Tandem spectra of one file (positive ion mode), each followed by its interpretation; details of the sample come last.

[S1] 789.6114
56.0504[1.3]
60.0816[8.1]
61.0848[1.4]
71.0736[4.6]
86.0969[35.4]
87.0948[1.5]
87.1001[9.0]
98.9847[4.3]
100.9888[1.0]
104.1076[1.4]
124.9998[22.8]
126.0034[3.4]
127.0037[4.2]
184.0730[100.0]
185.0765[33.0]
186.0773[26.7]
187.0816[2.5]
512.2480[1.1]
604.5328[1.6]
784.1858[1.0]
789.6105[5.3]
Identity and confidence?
Best ion formula, uncertain: C43H86N2O8P+. This ion alone may not settle the call. (p = 0.87). RT = 602 s Collision energy 40.

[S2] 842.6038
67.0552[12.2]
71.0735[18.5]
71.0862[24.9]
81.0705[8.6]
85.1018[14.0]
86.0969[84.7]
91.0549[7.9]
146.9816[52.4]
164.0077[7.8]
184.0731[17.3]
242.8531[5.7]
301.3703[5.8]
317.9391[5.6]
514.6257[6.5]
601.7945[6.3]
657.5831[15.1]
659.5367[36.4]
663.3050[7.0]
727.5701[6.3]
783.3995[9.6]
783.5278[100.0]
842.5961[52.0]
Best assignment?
Low-mass fragments fit 86.0969 C5H12N+, 85.1018 C6H13+, 81.0705 C6H9+, 71.0862 C5H11+, 67.0552 C5H7+. RT = 603 s Collision energy 40.

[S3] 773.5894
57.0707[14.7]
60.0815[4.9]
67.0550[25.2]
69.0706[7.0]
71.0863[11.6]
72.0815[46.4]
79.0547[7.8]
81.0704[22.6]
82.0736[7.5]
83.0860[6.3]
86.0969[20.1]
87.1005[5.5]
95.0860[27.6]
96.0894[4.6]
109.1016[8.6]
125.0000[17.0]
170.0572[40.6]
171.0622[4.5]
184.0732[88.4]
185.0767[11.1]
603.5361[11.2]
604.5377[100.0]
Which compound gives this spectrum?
Tentatively PE-NMe2(18:2(9Z,12Z)/18:0), CCCCCC=CCC=CCCCCCCCC(=O)OCC(COP(=O)(O)OCCN(C)C)OC(=O)CCCCCCCCCCCCCCCCC or a related isomer (C43H82NO8P, [M+H]+). Class: Glycerophospholipids. What was isolated is the M+1 isotope of that ion. (p = 0.50). RT = 604 s Collision energy 40.

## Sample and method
Organism or sample type: Mus musculus
MS platform: Thermo Q Exactive Plus Orbitrap
Sample metadata: genotype: Fgf21 floxed control (wild type); method: positive ion mode, reversed phase C18; time: 2 weeks post-surgery; material: heart; treatment: sham surgery (control); surgery: Sham
Title: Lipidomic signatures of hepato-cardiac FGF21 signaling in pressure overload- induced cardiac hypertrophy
